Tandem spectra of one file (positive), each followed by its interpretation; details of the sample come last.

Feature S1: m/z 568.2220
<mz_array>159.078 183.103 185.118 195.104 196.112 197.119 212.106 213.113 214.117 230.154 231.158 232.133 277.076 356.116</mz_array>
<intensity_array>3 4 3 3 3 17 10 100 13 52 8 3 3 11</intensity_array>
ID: Not annotated. tR 4.2 min.

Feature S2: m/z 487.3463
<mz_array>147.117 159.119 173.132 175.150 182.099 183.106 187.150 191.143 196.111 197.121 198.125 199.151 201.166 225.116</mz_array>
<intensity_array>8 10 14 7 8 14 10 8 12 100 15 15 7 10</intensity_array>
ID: Small ions: 173.132 C13H17+, 147.117 C11H15+. tR 4.9 min.

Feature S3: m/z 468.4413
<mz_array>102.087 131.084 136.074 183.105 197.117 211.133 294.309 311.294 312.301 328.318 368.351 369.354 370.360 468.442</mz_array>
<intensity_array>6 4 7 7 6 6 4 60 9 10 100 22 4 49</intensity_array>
<label>"" "" "" "" "C11H17O3+" "C12H19O3+" "" "C20H39O2+" "" "" "C23H46NO2+" "" "" "precursor"</label>
ID: [M+H]+ of C29H57NO3; probably CCCCCCCCCCCCCCCCCC(=O)OCCN1C(C)(C)CC(O)CC1(C)C or a near isomer. Likely class: Fatty Acyls. tR 7.5 min.
Chance of each structure for C29H57NO3 [M+H]+: CCCCCCCCCCCCCCCCCC(=O)OCCN1C(C)(C)CC(O)CC1(C)C (0.73); not listed (0.27)

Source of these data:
Sample origin: Mus musculus
Acquired on: impact
Sample: method: C18 RP-UHPLC, Bruker Maxis Impact, positive ESI; health: healthy; material: caecum tissue; extract: methanol-water (1:1)
Study: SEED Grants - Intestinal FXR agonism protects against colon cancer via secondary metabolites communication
Tags: SEED Grants, Mouse, GNPS, Metabolomics
